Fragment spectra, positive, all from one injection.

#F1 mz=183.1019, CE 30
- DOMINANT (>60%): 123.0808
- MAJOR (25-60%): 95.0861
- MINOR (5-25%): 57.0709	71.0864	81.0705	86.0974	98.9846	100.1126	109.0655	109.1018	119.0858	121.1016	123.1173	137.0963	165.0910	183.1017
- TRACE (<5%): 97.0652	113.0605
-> Losses from the precursor: C2H4O2 to 123.0808. By mass alone: 123.1173 C9H15+, 121.1016 C9H13+, 119.0858 C9H11+, 109.1018 C8H13+, 109.0655 C7H9O+, 95.0861 C7H11+, 81.0705 C6H9+, 71.0864 C5H11+, 57.0709 C4H9+. Formula: undetermined. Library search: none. The spectrum may be mixed. It comes off at 269 s.

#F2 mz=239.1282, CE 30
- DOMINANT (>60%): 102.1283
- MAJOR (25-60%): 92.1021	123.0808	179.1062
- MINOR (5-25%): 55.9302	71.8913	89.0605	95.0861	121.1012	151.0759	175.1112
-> The ion is C13H19O4+. Possibly formed in the source. The spectrum may be mixed. It comes off at 269 s.

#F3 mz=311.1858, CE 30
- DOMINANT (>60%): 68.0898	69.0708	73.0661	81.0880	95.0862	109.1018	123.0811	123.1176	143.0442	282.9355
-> Tentative composition C17H27O5+. A better scan would help confirm this. Confidence 0.71. The spectrum may be mixed. It comes off at 269 s.
Peaks: m/z 123.1176 C9H15+; m/z 123.0811 C8H11O+; m/z 109.1018 C8H13+; m/z 95.0862 C7H11+; m/z 73.0661 C4H9O+; m/z 69.0708 C5H9+

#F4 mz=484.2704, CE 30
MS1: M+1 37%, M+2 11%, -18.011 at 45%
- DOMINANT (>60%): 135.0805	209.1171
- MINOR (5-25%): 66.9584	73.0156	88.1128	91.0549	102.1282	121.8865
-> Likely formula C28H34O6 ([M+NH4]+, ion C28H38NO6+). Confidence 0.97. It comes off at 270 s.
Chance of each structure for C28H34O6 [M+NH4]+: 0.22 CC(C)(c1ccc(OCC(O)CO)cc1)c1ccc(OCC(O)COCc2ccccc2)cc1 (in silico); 0.78 not listed
Peaks: m/z 135.0805 C9H11O+; m/z 91.0549 C7H7+

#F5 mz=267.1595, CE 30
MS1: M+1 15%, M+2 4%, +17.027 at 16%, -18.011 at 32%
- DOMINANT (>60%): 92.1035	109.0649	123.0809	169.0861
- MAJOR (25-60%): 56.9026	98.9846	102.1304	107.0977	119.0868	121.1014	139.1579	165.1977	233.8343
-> The ion is C15H23O4+. A better scan would help confirm this. Much of the strong signal is not assigned to this ion. It comes off at 271 s.

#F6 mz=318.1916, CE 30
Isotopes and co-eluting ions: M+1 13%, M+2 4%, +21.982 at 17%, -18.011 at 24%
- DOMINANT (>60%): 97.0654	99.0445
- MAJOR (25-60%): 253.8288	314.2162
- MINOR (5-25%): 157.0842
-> Tentative composition C15H28NO6+. A better scan would help confirm this. Confidence 0.87. It comes off at 272 s.
Peaks: m/z 99.0445 C5H7O2+; m/z 97.0654 C6H9O+

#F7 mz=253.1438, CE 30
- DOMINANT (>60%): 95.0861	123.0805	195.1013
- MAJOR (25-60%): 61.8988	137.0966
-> Tentative composition C14H21O4+. A better scan would help confirm this. Confidence 0.87. The spectrum may be mixed. It comes off at 272 s.
Chance of each structure for C14H20O4 [M+H]+: 0.10 COC1=C(C)C(=O)C(C(=O)C(C)C)C(=O)C1(C)C; 0.05 CC1=CCC(C(=O)OC2C(=O)OCC2(C)C)CC1; 0.05 [4-(prop-2-enoyloxymethyl)cyclohexyl]methyl prop-2-enoate, C=CC(=O)OCC1CCC(COC(=O)C=C)CC1; 0.80 not listed
Peaks: m/z 137.0966 C9H13O+; m/z 123.0805 C8H11O+; m/z 95.0861 C7H11+

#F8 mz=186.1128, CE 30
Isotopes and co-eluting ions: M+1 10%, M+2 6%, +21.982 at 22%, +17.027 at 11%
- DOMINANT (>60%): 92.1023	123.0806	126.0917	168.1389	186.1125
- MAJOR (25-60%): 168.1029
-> The ion is C9H16NO3+. Confidence 0.91. It comes off at 272 s.
Peaks: m/z 186.1125 C9H16NO3+ precursor; m/z 168.1029 C9H14NO2+ (H2O lost); m/z 126.0917 C7H12NO+ (C2H4O2 lost); m/z 123.0806 C8H11O+ (CH5NO2 lost)

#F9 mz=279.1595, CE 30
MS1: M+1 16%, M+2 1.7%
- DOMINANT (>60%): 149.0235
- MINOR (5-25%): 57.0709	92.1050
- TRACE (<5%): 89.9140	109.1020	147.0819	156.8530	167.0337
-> Tentatively Dibutyl phthalate, CCCCOC(=O)c1ccccc1C(=O)OCCCC or a related isomer (C16H22O4, [M+H]+). Class: Benzene and substituted derivatives. Confidence 0.54. It comes off at 273 s.
Chance of each structure for C16H22O4 [M+H]+: 0.54 Dibutyl phthalate, CCCCOC(=O)c1ccccc1C(=O)OCCCC; 0.11 Diisobutyl phthalate, CC(C)COC(=O)c1ccccc1C(=O)OCC(C)C; 0.35 not listed
Peaks: m/z 149.0235 C8H5O3+; m/z 57.0709 C4H9+

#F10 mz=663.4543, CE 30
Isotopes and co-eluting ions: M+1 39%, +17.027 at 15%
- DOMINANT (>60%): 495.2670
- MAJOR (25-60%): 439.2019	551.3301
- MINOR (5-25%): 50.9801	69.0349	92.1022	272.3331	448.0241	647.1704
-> [M+H]+ of C42H63O4P; probably Tris(2,4-di-tert-butylphenyl)phosphate, CC(C)(C)c1ccc(OP(=O)(Oc2ccc(C(C)(C)C)cc2C(C)(C)C)Oc2ccc(C(C)(C)C)cc2C(C)(C)C)c(C(C)(C)C)c1 or a near isomer. Class: Organic phosphoric acids and derivatives. Confidence 0.77. It comes off at 273 s.
Chance of each structure for C42H63O4P [M+H]+: 0.47 Tris(2,4-di-tert-butylphenyl)phosphate, CC(C)(C)c1ccc(OP(=O)(Oc2ccc(C(C)(C)C)cc2C(C)(C)C)Oc2ccc(C(C)(C)C)cc2C(C)(C)C)c(C(C)(C)C)c1; 0.53 not listed
Peaks: m/z 551.3301 C34H48O4P+; m/z 495.2670 C30H40O4P+; m/z 69.0349 C4H5O+

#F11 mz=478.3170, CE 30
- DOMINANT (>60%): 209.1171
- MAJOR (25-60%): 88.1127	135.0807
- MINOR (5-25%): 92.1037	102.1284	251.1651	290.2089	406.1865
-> Tentative composition C27H44NO6+. Confidence 0.81. The spectrum may be mixed. It comes off at 273 s.
Peaks: m/z 251.1651 C15H23O3+; m/z 135.0807 C9H11O+

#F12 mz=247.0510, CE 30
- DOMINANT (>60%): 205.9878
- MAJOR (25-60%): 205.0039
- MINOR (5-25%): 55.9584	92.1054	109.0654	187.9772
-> Reads as inorganic or metal-containing ion. Confidence 0.80. It comes off at 273 s.

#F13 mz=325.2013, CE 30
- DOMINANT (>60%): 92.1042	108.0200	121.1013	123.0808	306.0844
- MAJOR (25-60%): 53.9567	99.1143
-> Tentative composition C18H29O5+. A better scan would help confirm this. The spectrum may be mixed. It comes off at 273 s.

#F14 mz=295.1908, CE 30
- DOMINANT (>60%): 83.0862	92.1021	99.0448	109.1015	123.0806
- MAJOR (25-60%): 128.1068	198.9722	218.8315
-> Tentative composition C17H27O4+. Confidence 0.62. The spectrum may be mixed. It comes off at 273 s.
Chance of each structure for C17H26O4 [M+H]+: 0.12 6-Gingerol, CCCCCC(O)CC(=O)CCc1ccc(O)c(OC)c1; 0.88 not listed
Peaks: m/z 123.0806 C8H11O+; m/z 109.1015 C8H13+; m/z 99.0448 C5H7O2+; m/z 83.0862 C6H11+

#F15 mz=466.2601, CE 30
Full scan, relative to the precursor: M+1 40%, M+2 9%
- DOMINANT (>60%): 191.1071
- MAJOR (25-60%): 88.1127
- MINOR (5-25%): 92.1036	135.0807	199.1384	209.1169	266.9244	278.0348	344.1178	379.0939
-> The ion is C28H36NO5+. Class: Benzene and substituted derivatives. A better scan would help confirm this. Confidence 0.91. It comes off at 274 s.
Peaks: m/z 191.1071 C12H15O2+; m/z 135.0807 C9H11O+

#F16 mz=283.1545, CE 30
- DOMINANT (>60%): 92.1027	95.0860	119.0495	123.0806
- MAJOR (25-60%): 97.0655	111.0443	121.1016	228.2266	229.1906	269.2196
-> Tentative composition C15H23O5+. Confidence 0.71. The spectrum may be mixed. It comes off at 274 s.
Peaks: m/z 123.0806 C8H11O+; m/z 121.1016 C9H13+; m/z 119.0495 C8H7O+; m/z 111.0443 C6H7O2+; m/z 97.0655 C6H9O+; m/z 95.0860 C7H11+

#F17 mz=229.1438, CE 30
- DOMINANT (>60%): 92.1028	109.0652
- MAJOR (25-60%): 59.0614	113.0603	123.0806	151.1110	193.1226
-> Likely formula C12H20O4 ([M+H]+, ion C12H21O4+). A better scan would help confirm this. Confidence 0.82. The spectrum may be mixed. It comes off at 274 s.
Peaks: m/z 193.1226 C12H17O2+ (2 H2O lost); m/z 123.0806 C8H11O+; m/z 113.0603 C6H9O2+; m/z 109.0652 C7H9O+

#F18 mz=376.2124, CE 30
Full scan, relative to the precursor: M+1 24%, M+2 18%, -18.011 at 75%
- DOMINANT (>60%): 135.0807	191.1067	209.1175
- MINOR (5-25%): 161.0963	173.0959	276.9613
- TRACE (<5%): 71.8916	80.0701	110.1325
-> The ion is C21H30NO5+. Another ion of the same compound would help confirm this. Confidence 0.98. It comes off at 275 s.
Peaks: m/z 209.1175 C12H17O3+; m/z 161.0963 C11H13O+; m/z 135.0807 C9H11O+

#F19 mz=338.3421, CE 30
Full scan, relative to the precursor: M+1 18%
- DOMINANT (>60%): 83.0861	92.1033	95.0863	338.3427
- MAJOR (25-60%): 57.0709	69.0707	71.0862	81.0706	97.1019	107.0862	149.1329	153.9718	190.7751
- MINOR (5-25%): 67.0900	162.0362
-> The ion is C22H44NO+. Confidence 0.92. It comes off at 275 s.
Peaks: m/z 338.3427 C22H44NO+ precursor; m/z 149.1329 C11H17+; m/z 107.0862 C8H11+; m/z 97.1019 C7H13+; m/z 95.0863 C7H11+; m/z 83.0861 C6H11+; m/z 81.0706 C6H9+; m/z 71.0862 C5H11+; m/z 69.0707 C5H9+; m/z 57.0709 C4H9+

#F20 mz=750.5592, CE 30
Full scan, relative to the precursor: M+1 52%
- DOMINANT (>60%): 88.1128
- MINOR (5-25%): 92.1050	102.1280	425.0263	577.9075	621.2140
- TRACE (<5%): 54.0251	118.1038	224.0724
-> By mass alone: 102.1280 C6H16N+, 88.1128 C5H14N+. Formula: undetermined. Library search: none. It comes off at 275 s.

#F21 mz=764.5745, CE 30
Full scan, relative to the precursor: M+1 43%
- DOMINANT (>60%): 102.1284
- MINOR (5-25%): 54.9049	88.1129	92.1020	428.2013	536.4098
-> By mass alone: 102.1284 C6H16N+, 88.1129 C5H14N+. Formula: undetermined. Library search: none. It comes off at 276 s.

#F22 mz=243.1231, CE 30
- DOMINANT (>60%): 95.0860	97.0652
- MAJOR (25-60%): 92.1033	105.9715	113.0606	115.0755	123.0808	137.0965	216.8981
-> Tentative composition C12H19O5+. Another ion of the same compound would help confirm this. Confidence 0.67. The spectrum may be mixed. It comes off at 276 s.
Peaks: m/z 137.0965 C9H13O+; m/z 123.0808 C8H11O+; m/z 115.0755 C6H11O2+; m/z 113.0606 C6H9O2+; m/z 97.0652 C6H9O+; m/z 95.0860 C7H11+

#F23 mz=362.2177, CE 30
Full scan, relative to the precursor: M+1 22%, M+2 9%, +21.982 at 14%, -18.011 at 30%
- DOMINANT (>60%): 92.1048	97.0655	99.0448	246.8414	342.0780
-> Likely formula C17H28O7 ([M+NH4]+, ion C17H32NO7+). Much of the strong signal is not assigned to this ion. It comes off at 277 s.

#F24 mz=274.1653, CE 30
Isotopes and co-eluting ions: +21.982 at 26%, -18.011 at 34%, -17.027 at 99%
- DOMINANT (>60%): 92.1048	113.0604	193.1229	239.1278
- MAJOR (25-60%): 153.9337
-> The ion is C13H24NO5+. A better scan would help confirm this. It comes off at 277 s.

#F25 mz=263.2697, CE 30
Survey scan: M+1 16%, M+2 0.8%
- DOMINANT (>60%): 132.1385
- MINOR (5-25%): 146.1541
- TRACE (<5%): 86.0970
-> The ion at 132.1385 would be the monomer if this is a proton-bound dimer. By mass alone: 146.1541 C8H20NO+, 132.1385 C7H18NO+. Formula: undetermined. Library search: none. It comes off at 278 s.

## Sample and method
Source: Homo sapiens
MS platform: Thermo Q Exactive Orbitrap
Extract: methanol
Material: melanoma cells
Strain: A375
Method: positive ion mode, C18 reversed phase
Run details: chromatography: Reversed phase; Phenomenex Kinetex C18 (30 x 2.1mm,1.7 um)
Dataset: Ranolazine induced metabolic rewiring improves melanoma responses to targeted therapy and immunotherapy - lipidomics
